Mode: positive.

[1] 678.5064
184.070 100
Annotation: Composition C36H73NO8P+; not identified further. A better scan would help confirm this. tR 2.2 min.

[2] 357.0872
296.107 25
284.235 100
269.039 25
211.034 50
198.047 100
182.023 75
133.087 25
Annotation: [M+Na]+ of C16H18N2O4S; a weak lead is Penicillin G, CC1(C)SC2C(NC(=O)Cc3ccccc3)C(=O)N2C1C(=O)O or something close to it. tR 2.2 min.
Peak assignments: m/z 269.039 C14H9N2O2S+ loss of C2H9NaO2
Ranked candidates for C16H18N2O4S [M+Na]+: Penicillin G, CC1(C)SC2C(NC(=O)Cc3ccccc3)C(=O)N2C1C(=O)O 64% | something else 36%

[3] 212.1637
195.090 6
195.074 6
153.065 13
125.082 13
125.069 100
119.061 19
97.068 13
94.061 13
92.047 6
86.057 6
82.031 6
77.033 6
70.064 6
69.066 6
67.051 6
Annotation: Ion formula probably C12H22NO2+. This ion alone may not settle the call. Much of the strong signal is not assigned to this ion. tR 2.2 min.

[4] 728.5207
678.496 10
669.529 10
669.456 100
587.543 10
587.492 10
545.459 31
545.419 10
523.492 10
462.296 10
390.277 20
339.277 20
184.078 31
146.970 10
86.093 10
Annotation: Composition C38H76NNaO8P+; not identified further. This ion alone may not settle the call. tR 2.2 min.

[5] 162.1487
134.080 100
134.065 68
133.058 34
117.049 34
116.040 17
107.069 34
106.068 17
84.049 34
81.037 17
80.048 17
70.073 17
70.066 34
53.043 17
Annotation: Formula: undetermined. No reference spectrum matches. The spectrum may be mixed. tR 2.2 min.

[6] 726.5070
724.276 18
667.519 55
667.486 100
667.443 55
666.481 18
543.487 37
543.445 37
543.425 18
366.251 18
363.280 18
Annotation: Probably PC 30:1, C38H74NO8P, as [M+Na]+. This ion alone may not settle the call. tR 2.2 min.
Peak assignments: m/z 543.445 C30H65NaO4P+ | m/z 543.487 C33H68O3P+ | m/z 666.481 C36H70NNaO6P+ loss of C2H4O2

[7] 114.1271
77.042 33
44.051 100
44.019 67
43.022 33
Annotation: Ion formula probably C7H16N+. Much of the strong signal is not assigned to this ion. The spectrum may be mixed. tR 2.2 min.

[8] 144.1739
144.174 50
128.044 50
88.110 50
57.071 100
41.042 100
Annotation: Ion formula probably C9H22N+. tR 2.2 min.

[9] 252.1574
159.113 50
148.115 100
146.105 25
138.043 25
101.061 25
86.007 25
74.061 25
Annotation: Ion formula probably C12H23NNaO3+. This ion alone may not settle the call. Much of the strong signal is not assigned to this ion. The spectrum may be mixed. tR 2.1 min.

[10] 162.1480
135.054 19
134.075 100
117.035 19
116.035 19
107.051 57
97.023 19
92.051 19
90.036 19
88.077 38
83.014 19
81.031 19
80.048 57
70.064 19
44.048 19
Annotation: By mass alone: 44.048 C2H6N+. Formula: undetermined. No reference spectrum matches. The spectrum may be mixed. tR 2.2 min.

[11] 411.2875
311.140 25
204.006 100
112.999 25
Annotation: Ion formula probably C20H44O6P+. A better scan would help confirm this. The spectrum may be mixed. tR 2.1 min.

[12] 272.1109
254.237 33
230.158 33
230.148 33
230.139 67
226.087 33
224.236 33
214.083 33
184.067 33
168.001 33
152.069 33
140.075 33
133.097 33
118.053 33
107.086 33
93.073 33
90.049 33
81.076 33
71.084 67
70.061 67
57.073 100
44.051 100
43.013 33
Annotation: Ion formula probably C10H19NNaO6+. This ion alone may not settle the call. Much of the strong signal is not assigned to this ion. tR 2.2 min.

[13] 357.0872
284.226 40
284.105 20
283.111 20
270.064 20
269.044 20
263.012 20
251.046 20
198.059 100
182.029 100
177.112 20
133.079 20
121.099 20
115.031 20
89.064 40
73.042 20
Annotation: [M+Na]+ of C16H18N2O4S; probably Penicillin G, CC1(C)SC2C(NC(=O)Cc3ccccc3)C(=O)N2C1C(=O)O or a near isomer. Class: Peptidomimetics. A better scan would help confirm this. tR 2.2 min.
Peak assignments: m/z 133.079 C5H13N2S+ | m/z 198.059 C9H12NO2S+
Ranked candidates for C16H18N2O4S [M+Na]+: Penicillin G, CC1(C)SC2C(NC(=O)Cc3ccccc3)C(=O)N2C1C(=O)O 83% | benzylpenillic acid, CC1(C)SC2C(C(=O)O)N=C(Cc3ccccc3)N2C1C(=O)O 3% | something else 14%

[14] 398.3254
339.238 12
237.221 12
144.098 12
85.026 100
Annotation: Ion formula probably C23H44NO4+. A better scan would help confirm this. Much of the strong signal is not assigned to this ion. tR 2.2 min.

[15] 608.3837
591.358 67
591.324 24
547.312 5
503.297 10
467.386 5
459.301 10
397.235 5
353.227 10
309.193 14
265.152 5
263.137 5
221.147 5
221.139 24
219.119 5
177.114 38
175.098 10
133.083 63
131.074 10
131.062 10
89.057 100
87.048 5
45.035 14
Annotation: Ion formula probably C26H58NO14+. This ion alone may not settle the call. Much of the strong signal is not assigned to this ion. tR 2.2 min.

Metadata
Species: Homo sapiens
Mass spectrometer: ABI Sciex 6600 TripleTOF
Material: Cultured cells
Strain: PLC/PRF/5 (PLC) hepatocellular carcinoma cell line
Genotype: wild type
This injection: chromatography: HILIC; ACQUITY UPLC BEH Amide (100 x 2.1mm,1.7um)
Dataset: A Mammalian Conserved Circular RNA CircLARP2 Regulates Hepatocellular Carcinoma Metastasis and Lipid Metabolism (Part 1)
